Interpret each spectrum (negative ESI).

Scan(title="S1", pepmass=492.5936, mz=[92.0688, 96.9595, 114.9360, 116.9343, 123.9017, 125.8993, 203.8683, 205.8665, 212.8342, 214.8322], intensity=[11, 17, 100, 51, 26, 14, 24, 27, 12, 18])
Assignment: Reads as inorganic or metal-containing ion. RT 183 s. CE 77.

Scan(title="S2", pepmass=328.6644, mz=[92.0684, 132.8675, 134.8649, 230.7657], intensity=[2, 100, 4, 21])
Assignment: Reads as inorganic or metal-containing ion. RT 177 s. CE 77.

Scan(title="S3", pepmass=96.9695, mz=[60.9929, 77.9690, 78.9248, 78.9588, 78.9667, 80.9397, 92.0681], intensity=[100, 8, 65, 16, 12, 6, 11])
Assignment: Neutral losses: H2O to 78.9588, HCl to 60.9929. No formula scored well. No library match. RT 189 s. CE 77.

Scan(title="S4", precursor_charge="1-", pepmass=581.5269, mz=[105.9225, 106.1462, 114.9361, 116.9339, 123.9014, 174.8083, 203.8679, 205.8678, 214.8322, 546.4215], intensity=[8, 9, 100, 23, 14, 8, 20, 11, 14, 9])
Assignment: Reads as inorganic or metal-containing ion. RT 171 s. CE 77.

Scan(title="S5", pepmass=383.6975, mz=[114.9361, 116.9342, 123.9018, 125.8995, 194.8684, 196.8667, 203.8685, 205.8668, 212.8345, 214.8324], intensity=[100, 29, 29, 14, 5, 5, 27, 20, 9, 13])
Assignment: Reads as inorganic or metal-containing ion. RT 170 s. CE 77.

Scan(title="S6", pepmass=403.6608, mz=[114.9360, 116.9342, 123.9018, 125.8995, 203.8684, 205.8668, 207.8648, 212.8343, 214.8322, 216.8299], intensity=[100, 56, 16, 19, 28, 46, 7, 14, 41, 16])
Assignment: Reads as inorganic or metal-containing ion. RT 183 s. CE 77.

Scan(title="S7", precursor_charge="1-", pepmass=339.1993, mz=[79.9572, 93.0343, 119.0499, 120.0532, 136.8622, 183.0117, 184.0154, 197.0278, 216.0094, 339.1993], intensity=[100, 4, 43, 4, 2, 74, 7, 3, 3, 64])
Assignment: Likely calcium adduct ion: CaC13H35N2O3S-. RT 182 s. CE 77.

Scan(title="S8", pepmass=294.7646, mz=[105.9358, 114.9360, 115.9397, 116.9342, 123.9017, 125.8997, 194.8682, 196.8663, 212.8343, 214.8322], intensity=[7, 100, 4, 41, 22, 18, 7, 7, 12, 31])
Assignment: Reads as inorganic or metal-containing ion. RT 169 s. CE 77.

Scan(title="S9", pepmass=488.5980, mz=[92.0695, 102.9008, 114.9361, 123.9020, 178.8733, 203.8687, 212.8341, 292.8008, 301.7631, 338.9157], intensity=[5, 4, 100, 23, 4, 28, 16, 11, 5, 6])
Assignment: Reads as inorganic or metal-containing ion. RT 171 s. CE 77.

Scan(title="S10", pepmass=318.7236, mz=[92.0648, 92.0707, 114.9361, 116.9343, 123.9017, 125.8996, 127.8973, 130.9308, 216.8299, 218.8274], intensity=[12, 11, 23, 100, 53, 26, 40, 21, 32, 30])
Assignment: Reads as inorganic or metal-containing ion. RT 178 s. CE 77.

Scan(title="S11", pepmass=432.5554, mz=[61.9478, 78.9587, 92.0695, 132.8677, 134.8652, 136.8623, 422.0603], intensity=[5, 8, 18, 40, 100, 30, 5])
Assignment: Reads as inorganic or metal-containing ion. RT 178 s. CE 77.

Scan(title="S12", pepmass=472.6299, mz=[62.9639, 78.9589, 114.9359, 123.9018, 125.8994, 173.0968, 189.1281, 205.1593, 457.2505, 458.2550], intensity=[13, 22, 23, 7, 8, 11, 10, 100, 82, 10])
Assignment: Reads as inorganic or metal-containing ion. The spectrum may be mixed. RT 187 s. CE 77.

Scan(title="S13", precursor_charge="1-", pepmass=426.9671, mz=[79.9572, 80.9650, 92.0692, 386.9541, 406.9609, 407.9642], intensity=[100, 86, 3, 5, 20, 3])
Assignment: Reads as inorganic or metal-containing ion. RT 187 s. CE 77.

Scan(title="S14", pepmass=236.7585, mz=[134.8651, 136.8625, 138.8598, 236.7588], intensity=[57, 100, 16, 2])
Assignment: Reads as inorganic or metal-containing ion. RT 177 s. CE 77.

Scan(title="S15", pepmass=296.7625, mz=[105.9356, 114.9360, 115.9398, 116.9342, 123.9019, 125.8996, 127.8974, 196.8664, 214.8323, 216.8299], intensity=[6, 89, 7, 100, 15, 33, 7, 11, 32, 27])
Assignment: Reads as inorganic or metal-containing ion. RT 173 s. CE 77.

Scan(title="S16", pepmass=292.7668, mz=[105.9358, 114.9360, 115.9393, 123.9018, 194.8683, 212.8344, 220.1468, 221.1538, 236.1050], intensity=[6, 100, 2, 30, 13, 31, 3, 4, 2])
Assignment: Reads as inorganic or metal-containing ion. RT 169 s. CE 77.

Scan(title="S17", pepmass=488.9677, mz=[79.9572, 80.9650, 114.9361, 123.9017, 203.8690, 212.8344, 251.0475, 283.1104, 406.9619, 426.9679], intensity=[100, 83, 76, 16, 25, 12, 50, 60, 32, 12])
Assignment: Reads as inorganic or metal-containing ion. The spectrum may be mixed. RT 187 s. CE 77.

Scan(title="S18", precursor_charge="1-", pepmass=885.5483, mz=[78.9588, 96.9693, 152.9955, 223.0008, 241.0116, 281.2481, 282.2514, 283.2638, 303.2325, 305.2487], intensity=[100, 13, 12, 3, 17, 13, 5, 18, 5, 7], assignment=["O3P-", "H2O4P-", "C3H6O5P-", "", "C6H10O8P-", "C18H33O2-", "", "C18H35O2-", "C20H31O2-", "C20H33O2-"])
Assignment: Probably PI 38:4, C47H83O13P, as [M-H]-. RT 184 s. CE 77.

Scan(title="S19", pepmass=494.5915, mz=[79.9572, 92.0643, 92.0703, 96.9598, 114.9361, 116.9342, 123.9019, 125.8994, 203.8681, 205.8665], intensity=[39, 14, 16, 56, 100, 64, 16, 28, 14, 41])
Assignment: Reads as inorganic or metal-containing ion. RT 187 s. CE 77.

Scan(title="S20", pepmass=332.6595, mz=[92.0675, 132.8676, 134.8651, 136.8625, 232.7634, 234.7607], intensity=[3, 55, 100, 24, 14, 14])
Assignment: Reads as inorganic or metal-containing ion. RT 173 s. CE 77.

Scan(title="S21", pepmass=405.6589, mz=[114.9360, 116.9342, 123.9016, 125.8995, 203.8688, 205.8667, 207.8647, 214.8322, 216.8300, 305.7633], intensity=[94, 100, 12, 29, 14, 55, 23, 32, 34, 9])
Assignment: Reads as inorganic or metal-containing ion. RT 177 s. CE 77.

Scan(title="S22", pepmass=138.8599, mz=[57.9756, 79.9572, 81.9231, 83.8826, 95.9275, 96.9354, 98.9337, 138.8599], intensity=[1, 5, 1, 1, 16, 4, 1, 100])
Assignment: Reads as inorganic or metal-containing ion. RT 180 s. CE 77.

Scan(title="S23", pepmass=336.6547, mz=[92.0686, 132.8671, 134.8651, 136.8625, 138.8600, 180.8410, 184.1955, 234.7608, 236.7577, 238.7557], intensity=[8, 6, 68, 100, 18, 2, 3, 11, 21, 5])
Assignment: Reads as inorganic or metal-containing ion. RT 166 s. CE 77.

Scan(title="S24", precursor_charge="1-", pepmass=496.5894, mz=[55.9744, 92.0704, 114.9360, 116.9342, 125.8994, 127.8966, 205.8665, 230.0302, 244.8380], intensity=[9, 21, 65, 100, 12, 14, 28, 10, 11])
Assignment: Reads as inorganic or metal-containing ion. RT 174 s. CE 77.

Scan(title="S25", pepmass=112.9854, mz=[68.9956, 112.9851], intensity=[100, 4], assignment=["CF3-", "precursor"])
Assignment: [M-H]- of C2HF3O2; best candidate, uncertain: Trifluoroacetic acid, O=C(O)C(F)(F)F. Likely class: Carboxylic acids and derivatives. RT 181 s. CE 77.
Candidates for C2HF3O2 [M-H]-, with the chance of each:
  60% Trifluoroacetic acid, O=C(O)C(F)(F)F
  7% 2,2-difluoro-2-hydroxyacetyl fluoride, O=C(F)C(O)(F)F
  4% difluoromethyl carbonofluoridate, O=C(F)OC(F)F
  29% none of these

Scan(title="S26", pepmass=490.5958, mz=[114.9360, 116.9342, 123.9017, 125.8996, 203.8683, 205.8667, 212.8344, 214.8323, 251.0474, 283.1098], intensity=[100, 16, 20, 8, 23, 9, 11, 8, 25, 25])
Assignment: Reads as inorganic or metal-containing ion. RT 183 s. CE 77.

Scan(title="S27", precursor_charge="1-", pepmass=465.3037, mz=[78.9589, 79.9572, 82.9540, 96.9599, 337.2607, 465.3039], intensity=[3, 35, 2, 100, 2, 8], assignment=["", "", "", "HO4S-", "", "precursor"])
Assignment: [M-H]- of C27H46O4S; probably cholesterol sulfate, CC(C)CCCC(C)C1CCC2C3CC=C4CC(OS(=O)(=O)O)CCC4(C)C3CCC12C or a near isomer. Likely class: Steroids and steroid derivatives. RT 179 s. CE 77.
Candidates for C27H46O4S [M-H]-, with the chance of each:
  50% cholesterol sulfate, CC(C)CCCC(C)C1CCC2C3CC=C4CC(OS(=O)(=O)O)CCC4(C)C3CCC12C
  4% CC(CCC(C)(C)C)C1CCC2C3CC=C4CC(OS(=O)(=O)O)CCC4(C)C3CCC12C
  3% CCC(C)CCC(C)C1CCC2C3CC=C4CC(OS(=O)(=O)O)CCC4(C)C3CCC12C (in silico)
  43% none of these

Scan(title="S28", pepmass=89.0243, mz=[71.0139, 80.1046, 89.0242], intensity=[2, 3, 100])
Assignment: Likely formula C3H6O3 ([M-H]-, ion C3H5O3-). RT 176 s. CE 77.

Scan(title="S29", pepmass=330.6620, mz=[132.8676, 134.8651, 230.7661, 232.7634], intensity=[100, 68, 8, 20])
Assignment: Reads as inorganic or metal-containing ion. RT 174 s. CE 77.

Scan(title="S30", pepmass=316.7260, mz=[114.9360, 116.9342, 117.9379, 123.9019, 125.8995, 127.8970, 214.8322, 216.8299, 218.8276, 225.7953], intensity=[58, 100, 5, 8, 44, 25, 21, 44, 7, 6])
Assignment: Reads as inorganic or metal-containing ion. RT 186 s. CE 77.

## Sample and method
Mass spectrometer: Thermo Q Exactive Orbitrap
Run type: pooled QC
Method: MS/MS negative mode
Sample metadata: material: Cultured cells; chromatography: HILIC; SeQuant ZIC-pHILIC (150 x 4.2 mm, 5 um)
Study: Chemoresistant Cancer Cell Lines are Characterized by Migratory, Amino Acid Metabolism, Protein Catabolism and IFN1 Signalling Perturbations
